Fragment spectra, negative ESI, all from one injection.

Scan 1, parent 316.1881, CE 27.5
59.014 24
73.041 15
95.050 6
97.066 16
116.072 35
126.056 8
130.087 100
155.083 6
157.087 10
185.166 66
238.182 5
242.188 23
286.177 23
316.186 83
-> Mass differences fit CH2O to 286.177, C2H2O3 to 242.188. Fragments with one fitting formula: 130.087 C6H12NO2-, 116.072 C5H10NO2-, 97.066 C6H9O-, 73.041 C2H5N2O-, 59.014 C2H3O2-. Ranked ion formulas (unconfirmed): C14H26N3O5- 0.85. Top candidate: [M-H]- of C14H27N3O5.

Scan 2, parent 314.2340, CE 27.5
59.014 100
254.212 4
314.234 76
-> Ion formula probably C17H32NO4-. Confidence 0.83.

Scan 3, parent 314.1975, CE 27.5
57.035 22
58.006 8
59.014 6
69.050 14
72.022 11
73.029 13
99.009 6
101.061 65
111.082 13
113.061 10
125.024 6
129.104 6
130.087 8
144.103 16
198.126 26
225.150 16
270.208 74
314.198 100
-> Mass differences fit CO2 to 270.208. Ion C16H28NO5-, likely [M-H]- of C16H29NO5; structure open. Confidence 0.88.

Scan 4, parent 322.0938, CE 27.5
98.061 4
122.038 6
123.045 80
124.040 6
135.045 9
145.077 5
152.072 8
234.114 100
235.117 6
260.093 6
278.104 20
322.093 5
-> Mass differences fit CO2 to 278.104. Ion formula probably C15H16NO7-. Confidence 0.59.

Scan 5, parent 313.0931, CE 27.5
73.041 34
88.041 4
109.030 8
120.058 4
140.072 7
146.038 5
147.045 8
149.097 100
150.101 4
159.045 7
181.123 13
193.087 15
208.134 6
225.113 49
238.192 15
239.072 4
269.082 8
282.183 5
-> Ion formula probably C14H17O8-. Confidence 0.61.

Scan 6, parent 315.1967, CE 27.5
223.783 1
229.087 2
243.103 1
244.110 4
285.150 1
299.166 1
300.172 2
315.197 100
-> The ion is C20H27O3-.

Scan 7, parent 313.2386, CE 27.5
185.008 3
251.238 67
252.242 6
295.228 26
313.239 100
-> Mass differences fit H2O to 295.228. A weak lead: FA 18:1;O2, C18H34O4, [M-H]-. Confidence 0.52.

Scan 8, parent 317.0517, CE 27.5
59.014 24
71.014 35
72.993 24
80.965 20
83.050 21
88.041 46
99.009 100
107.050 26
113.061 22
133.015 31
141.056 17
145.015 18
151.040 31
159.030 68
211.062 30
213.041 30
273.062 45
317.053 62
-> Mass differences fit CO2 to 273.062. Ion formula probably C12H13O10-. Confidence 0.82.

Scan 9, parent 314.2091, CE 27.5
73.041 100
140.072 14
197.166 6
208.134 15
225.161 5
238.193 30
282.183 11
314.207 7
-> Mass differences fit CH4O to 282.183. Ion C15H28N3O4-, likely [M-H]- of C15H29N3O4; structure open. Confidence 0.82.
Structure candidates for C15H29N3O4 [M-H]-, most likely first: CCC(C)C(NC(=O)C(CC(C)C)NC(=O)CN)C(=O)OC (in silico) (0.09) | COC(=O)C(CC(C)C)NC(=O)C(CC(C)C)NC(=O)CN (in silico) (0.06) | none of these (0.85)

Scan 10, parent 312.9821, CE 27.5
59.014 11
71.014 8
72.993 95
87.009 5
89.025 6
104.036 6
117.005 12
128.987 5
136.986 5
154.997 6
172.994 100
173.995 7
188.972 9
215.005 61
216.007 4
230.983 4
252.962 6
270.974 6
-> Mass differences fit H3PO4 to 215.005. Fragments with one fitting formula: 104.036 C3H6NO3-, 89.025 C3H5O3-, 72.993 C2HO3-, 71.014 C3H3O2-, 59.014 C2H3O2-.

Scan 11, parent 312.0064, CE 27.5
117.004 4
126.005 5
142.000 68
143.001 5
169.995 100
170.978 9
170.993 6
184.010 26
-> Ranked ion formulas (unconfirmed): C7H11N3O7PS- 0.11.

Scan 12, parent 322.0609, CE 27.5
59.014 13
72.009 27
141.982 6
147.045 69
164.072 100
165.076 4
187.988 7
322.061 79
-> Fragments with one fitting formula: 72.009 C2H2NO2-, 59.014 C2H3O2-. Ranked ion formulas (unconfirmed): C11H16NO8S- 0.14.

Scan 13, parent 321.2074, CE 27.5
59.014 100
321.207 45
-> Ion C19H29O4-, likely [M-H]- of C19H30O4; structure open. Confidence 0.87.

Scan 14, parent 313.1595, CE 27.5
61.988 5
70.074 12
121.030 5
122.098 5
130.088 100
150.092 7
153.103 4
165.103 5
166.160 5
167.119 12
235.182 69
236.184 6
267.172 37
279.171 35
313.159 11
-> Mass differences fit H2S to 279.171. Fragments with one fitting formula: 167.119 C9H15N2O-, 130.088 C6H12NO2-. Ranked ion formulas (unconfirmed): C15H25N2O3S- 0.87. Top candidate: [M-H]- of C15H26N2O3S.

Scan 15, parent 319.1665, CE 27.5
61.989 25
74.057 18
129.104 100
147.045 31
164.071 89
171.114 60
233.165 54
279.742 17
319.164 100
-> Mass differences fit C3H2O3 to 233.165. Fragments with one fitting formula: 171.114 C8H15N2O2-, 129.104 C6H13N2O-.
